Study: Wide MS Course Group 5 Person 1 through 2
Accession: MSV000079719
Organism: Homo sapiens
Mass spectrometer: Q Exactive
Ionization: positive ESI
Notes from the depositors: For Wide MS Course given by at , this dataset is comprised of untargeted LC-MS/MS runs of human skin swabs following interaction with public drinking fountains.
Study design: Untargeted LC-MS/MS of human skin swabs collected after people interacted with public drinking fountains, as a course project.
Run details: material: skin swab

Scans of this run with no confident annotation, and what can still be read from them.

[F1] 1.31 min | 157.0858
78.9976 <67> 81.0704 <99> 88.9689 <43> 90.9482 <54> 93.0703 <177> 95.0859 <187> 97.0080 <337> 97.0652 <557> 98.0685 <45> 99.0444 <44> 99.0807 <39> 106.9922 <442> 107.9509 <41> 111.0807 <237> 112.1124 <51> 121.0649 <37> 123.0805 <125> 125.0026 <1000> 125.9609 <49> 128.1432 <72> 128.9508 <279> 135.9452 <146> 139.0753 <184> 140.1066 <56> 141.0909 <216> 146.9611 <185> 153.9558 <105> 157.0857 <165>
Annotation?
C8H13O3+; most likely C8H12O3 as [M+H]+. No structure assigned. Much of the strong signal is not assigned to this ion.

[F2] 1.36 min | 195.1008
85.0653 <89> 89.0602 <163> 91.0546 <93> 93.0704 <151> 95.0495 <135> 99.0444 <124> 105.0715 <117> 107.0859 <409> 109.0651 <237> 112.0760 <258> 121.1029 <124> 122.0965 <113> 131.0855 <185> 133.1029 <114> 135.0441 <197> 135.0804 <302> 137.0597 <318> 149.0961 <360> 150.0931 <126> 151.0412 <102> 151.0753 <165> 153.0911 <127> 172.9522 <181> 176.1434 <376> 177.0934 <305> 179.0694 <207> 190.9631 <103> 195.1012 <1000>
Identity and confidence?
C11H15O3+; most likely C11H14O3 as [M+H]+. No structure assigned. Confidence 0.78.
Fragment ions: 85.0653: C5H9O+ (C6H6O2 lost); 91.0546: C7H7+ (C4H8O3 lost); 93.0704: C7H9+ (C4H6O3 lost); 95.0495: C6H7O+ (C5H8O2 lost); 99.0444: C5H7O2+ (C6H8O lost); 107.0859: C8H11+ (C3H4O3 lost); 109.0651: C7H9O+ (C4H6O2 lost); 131.0855: C10H11+ (CH2O2 + H2O lost); 135.0441: C8H7O2+ (C3H8O lost); 137.0597: C8H9O2+ (C3H6O lost); 149.0961: C10H13O+ (CH2O2 lost); 151.0753: C9H11O2+ (C2H4O lost); 153.0911: C9H13O2+ (C2H2O lost); 179.0694: C10H11O3+ (CH4 lost); 195.1012: C11H15O3+ (precursor)

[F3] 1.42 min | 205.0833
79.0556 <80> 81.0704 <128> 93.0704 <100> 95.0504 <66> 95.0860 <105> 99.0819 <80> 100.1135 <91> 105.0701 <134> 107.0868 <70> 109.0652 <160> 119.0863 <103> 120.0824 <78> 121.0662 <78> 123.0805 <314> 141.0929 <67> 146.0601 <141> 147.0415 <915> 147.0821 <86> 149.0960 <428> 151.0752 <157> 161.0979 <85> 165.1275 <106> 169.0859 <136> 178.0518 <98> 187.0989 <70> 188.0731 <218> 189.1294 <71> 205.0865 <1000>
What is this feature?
By mass alone: 149.0960 C10H13O+, 119.0863 C9H11+, 109.0652 C7H9O+, 105.0701 C8H9+, 95.0860 C7H11+, 93.0704 C7H9+, 81.0704 C6H9+.

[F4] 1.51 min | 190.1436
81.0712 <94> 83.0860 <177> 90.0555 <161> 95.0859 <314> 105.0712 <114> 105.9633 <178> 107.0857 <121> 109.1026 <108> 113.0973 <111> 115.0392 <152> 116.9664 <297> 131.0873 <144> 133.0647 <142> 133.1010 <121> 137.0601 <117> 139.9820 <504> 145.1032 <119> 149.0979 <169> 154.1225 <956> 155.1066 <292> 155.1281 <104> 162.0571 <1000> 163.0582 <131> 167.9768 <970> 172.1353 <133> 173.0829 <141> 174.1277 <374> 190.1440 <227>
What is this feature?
Best ion formula, uncertain: C9H20NO3+. Much of the strong signal is not assigned to this ion.

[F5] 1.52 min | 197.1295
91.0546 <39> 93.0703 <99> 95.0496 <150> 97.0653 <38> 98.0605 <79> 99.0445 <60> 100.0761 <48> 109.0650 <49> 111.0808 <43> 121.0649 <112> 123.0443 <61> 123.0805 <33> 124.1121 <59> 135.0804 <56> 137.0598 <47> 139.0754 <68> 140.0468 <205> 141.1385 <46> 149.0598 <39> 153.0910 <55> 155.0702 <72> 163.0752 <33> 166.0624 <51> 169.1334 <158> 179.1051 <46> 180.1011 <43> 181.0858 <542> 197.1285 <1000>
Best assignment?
Best ion formula, uncertain: C10H17N2O2+. Confidence 0.83.
Fragment ions: 91.0546: C7H7+ (C3H10N2O2 lost); 93.0703: C7H9+ (C3H8N2O2 lost); 95.0496: C6H7O+ (C4H10N2O lost); 97.0653: C6H9O+ (C4H8N2O lost); 98.0605: C5H8NO+ (C5H9NO lost); 99.0445: C5H7O2+ (C5H10N2 lost); 100.0761: C5H10NO+ (C5H7NO lost); 109.0650: C7H9O+ (C3H8N2O lost); 111.0808: C7H11O+ (C3H6N2O lost); 121.0649: C8H9O+ (C2H8N2O lost); 123.0443: C7H7O2+ (C3H10N2 lost); 124.1121: C8H14N+ (C2H3NO2 lost); 137.0598: C8H9O2+ (C2H8N2 lost); 139.0754: C8H11O2+ (C2H6N2 lost); 141.1385: C8H17N2+ (C2O2 lost); 153.0910: C9H13O2+ (CH4N2 lost); 169.1334: C9H17N2O+ (CO lost); 180.1011: C10H14NO2+ (NH3 lost); 197.1285: C10H17N2O2+ (precursor)

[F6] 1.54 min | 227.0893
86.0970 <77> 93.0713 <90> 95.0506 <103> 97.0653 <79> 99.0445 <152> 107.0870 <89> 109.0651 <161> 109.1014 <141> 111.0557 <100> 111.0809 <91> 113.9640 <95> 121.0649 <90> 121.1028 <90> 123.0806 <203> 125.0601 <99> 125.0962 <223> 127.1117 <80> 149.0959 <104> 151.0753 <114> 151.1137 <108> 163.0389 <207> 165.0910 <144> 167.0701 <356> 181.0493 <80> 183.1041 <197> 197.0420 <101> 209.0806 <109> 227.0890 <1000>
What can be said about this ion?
By mass alone: 127.1117 C8H15O+, 111.0809 C7H11O+, 111.0557 C5H7N2O+, 99.0445 C5H7O2+, 97.0653 C6H9O+.

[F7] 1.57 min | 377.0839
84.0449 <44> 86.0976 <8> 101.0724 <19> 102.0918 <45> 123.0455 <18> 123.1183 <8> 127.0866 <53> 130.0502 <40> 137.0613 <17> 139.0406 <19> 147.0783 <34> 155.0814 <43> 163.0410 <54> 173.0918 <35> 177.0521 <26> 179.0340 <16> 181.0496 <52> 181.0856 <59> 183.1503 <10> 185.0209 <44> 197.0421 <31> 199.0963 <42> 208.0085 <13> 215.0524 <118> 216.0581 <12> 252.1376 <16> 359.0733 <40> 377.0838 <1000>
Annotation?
[M+Na]+ of C16H18O9; probably Chlorogenic Acid, O=C(C=Cc1ccc(O)c(O)c1)OC1CC(O)(C(=O)O)CC(O)C1O or a near isomer. Confidence 0.78.
Ranked candidates for C16H18O9 [M+Na]+: Chlorogenic Acid, O=C(C=Cc1ccc(O)c(O)c1)OC1CC(O)(C(=O)O)CC(O)C1O (0.18); O=C(C=Cc1ccc(O)c(O)c1)OC1CC(O)CC(O)(C(=O)O)C1O (0.04); none of these (0.78)
Fragment ions: 147.0783: C8H12NaO+; 177.0521: C8H10NaO3+; 179.0340: C9H7O4+ (C7H11NaO5 lost); 181.0496: C9H9O4+ (C7H9NaO5 lost); 181.0856: C10H13O3+ (C6H5NaO6 lost); 185.0209: C9H6NaO3+ (C7H12O6 lost); 197.0421: C7H10NaO5+ (C9H8O4 lost); 199.0963: C10H15O4+ (C6H3NaO5 lost); 215.0524: C7H12NaO6+ (C9H6O3 lost); 359.0733: C16H16NaO8+ (H2O lost); 377.0838: C16H18NaO9+ (precursor)

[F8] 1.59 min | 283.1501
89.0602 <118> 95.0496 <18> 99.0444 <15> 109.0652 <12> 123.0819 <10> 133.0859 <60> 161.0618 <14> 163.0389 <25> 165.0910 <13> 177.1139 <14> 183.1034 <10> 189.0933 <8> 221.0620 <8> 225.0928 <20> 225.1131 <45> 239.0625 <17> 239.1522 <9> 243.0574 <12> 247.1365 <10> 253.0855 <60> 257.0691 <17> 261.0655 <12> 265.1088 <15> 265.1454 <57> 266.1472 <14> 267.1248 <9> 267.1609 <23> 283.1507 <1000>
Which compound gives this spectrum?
Best ion formula, uncertain: C13H24NaO5+.

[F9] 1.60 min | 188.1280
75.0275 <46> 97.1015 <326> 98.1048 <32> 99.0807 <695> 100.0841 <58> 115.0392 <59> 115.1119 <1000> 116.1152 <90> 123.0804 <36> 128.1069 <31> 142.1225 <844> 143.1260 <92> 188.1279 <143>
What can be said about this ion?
Tentatively 2-amino-4-oxononanoic acid, CCCCCC(=O)CC(N)C(=O)O (C9H17NO3, [M+H]+). Class: Carboxylic acids and derivatives. Confidence 0.64.
Ranked candidates for C9H17NO3 [M+H]+: 2-amino-4-oxononanoic acid, CCCCCC(=O)CC(N)C(=O)O (0.64); none of these (0.36)
Fragment ions: 97.1015: C7H13+ (C2H5NO3 lost); 99.0807: C6H11O+ (C3H7NO2 lost); 115.0392: C5H7O3+ (C4H11N lost); 115.1119: C7H15O+ (C2H3NO2 lost); 142.1225: C8H16NO+ (CH2O2 lost); 188.1279: C9H18NO3+ (precursor)

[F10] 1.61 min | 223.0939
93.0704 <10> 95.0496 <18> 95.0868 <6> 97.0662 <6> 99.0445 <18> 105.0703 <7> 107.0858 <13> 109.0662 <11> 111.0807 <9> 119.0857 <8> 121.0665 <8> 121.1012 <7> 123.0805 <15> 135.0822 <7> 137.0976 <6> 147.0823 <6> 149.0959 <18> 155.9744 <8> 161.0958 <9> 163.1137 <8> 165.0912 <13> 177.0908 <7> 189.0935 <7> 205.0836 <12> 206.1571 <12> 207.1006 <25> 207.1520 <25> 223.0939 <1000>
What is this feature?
C10H16NaO4+; most likely C10H16O4 as [M+Na]+. No structure assigned.

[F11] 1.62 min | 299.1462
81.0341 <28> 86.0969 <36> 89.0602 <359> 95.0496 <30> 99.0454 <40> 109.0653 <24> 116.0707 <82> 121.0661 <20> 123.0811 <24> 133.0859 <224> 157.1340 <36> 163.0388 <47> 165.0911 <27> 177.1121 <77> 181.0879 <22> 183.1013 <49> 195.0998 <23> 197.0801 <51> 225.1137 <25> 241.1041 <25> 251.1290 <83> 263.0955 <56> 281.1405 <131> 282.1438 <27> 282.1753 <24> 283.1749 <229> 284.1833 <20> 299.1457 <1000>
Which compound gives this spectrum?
By mass alone: 116.0707 C5H10NO2+, 109.0653 C7H9O+, 95.0496 C6H7O+, 89.0602 C4H9O2+, 86.0969 C5H12N+, 81.0341 C5H5O+. Commonly read as 89.0602 (polyethylene glycol unit), though other structures fit.

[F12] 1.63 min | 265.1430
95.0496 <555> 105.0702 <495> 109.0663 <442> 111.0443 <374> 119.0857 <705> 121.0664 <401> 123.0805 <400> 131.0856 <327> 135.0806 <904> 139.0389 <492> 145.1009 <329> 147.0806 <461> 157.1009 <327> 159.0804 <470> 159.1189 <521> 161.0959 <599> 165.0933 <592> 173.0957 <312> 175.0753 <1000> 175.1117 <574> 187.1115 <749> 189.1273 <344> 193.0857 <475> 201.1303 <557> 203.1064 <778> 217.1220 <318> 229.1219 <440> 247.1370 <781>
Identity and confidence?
Neutral losses: 2 H2O to 229.1219, C6H10O4 to 119.0857. By mass alone: 157.1009 C12H13+, 145.1009 C11H13+, 139.0389 C7H7O3+, 131.0856 C10H11+, 119.0857 C9H11+, 111.0443 C6H7O2+, 105.0702 C8H9+, 95.0496 C6H7O+.

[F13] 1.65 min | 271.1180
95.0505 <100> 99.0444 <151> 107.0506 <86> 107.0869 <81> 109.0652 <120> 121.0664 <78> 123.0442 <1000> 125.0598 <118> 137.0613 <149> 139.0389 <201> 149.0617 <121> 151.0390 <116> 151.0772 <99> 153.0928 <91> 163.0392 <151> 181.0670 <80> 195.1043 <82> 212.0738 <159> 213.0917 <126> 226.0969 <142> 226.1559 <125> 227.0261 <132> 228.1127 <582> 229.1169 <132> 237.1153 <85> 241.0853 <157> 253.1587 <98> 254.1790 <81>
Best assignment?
Neutral losses: HNCO to 228.1127, CH3NO to 226.0969. Tentative formulas, best first: C14H15N4O2+, score 0.64. The first would be C14H14N4O2 as [M+H]+. Under C14H15N4O2+: assigned ions: 228.1127 C13H14N3O+, 226.0969 C13H12N3O+, 125.0598 C7H9O2+, 123.0442 C7H7O2+, 109.0652 C7H9O+, 99.0444 C5H7O2+.

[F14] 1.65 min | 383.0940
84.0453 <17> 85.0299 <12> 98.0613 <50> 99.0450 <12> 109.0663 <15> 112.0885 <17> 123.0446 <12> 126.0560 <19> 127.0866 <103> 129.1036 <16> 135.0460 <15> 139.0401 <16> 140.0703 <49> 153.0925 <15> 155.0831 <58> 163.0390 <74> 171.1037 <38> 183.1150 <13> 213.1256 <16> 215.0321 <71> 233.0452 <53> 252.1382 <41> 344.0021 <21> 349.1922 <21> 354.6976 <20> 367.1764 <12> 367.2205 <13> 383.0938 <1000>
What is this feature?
By mass alone: 127.0866 C6H11N2O+, 123.0446 C7H7O2+.

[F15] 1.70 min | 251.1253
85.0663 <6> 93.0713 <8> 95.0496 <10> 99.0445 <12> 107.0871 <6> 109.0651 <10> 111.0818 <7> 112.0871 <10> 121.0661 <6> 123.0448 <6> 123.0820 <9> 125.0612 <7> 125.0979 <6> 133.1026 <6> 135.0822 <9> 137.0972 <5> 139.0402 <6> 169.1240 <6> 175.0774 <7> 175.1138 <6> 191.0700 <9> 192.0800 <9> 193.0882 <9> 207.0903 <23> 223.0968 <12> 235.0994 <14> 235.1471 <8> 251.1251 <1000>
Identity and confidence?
Best ion formula, uncertain: C12H20NaO4+. This scan alone may not settle the call.

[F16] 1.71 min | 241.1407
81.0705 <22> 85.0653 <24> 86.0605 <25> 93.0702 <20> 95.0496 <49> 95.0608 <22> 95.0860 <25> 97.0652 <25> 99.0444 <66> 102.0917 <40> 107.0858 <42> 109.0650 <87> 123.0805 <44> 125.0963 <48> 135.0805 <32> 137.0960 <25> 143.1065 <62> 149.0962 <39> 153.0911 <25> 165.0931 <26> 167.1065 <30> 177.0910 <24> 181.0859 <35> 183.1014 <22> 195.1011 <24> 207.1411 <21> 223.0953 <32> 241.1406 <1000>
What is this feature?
By mass alone: 143.1065 C8H15O2+, 102.0917 C5H12NO+, 85.0653 C5H9O+. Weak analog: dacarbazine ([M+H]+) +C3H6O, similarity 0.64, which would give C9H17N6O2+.

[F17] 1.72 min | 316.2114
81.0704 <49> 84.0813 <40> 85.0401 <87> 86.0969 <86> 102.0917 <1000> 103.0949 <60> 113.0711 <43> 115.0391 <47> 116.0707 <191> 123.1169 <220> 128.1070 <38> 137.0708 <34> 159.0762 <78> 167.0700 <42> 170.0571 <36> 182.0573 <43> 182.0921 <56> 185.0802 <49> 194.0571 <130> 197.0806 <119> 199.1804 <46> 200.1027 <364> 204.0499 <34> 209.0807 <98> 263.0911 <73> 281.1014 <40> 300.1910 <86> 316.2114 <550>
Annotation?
C16H30NO5+; most likely C16H29NO5 as [M+H]+. No structure assigned. Confidence 0.84.
Ranked candidates for C16H29NO5 [M+H]+: COC(=O)CCC(=O)OCCN1C(C)(C)CC(O)CC1(C)C (0.13); none of these (0.87)
Fragment ions: 81.0704: C6H9+; 84.0813: C5H10N+; 86.0969: C5H12N+; 102.0917: C5H12NO+; 115.0391: C5H7O3+; 116.0707: C5H10NO2+; 123.1169: C9H15+ (C7H15NO5 lost); 167.0700: C9H11O3+ (C7H19NO2 lost); 185.0802: C9H13O4+ (C7H17NO lost); 316.2114: C16H30NO5+ (precursor)

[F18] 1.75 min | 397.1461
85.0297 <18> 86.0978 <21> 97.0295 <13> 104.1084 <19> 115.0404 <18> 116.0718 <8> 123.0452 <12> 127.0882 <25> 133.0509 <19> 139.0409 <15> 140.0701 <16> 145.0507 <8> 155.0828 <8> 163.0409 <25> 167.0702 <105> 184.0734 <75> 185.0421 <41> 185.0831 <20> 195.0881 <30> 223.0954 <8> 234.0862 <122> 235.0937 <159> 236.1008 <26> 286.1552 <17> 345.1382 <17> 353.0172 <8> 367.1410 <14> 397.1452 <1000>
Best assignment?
Neutral losses: C6H10O5 to 235.0937. By mass alone: 133.0509 C6H5N4+.

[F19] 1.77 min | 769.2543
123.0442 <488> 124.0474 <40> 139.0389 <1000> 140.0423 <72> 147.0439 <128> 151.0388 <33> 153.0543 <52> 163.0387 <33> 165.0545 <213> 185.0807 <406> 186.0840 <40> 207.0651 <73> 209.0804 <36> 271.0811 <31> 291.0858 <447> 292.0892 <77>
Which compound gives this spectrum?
Best ion formula, uncertain: C35H45O19+. Confidence 0.67.
Fragment ions: 123.0442: C7H7O2+; 139.0389: C7H7O3+; 147.0439: C9H7O2+; 153.0543: C8H9O3+; 165.0545: C9H9O3+; 185.0807: C9H13O4+; 207.0651: C11H11O4+; 291.0858: C15H15O6+
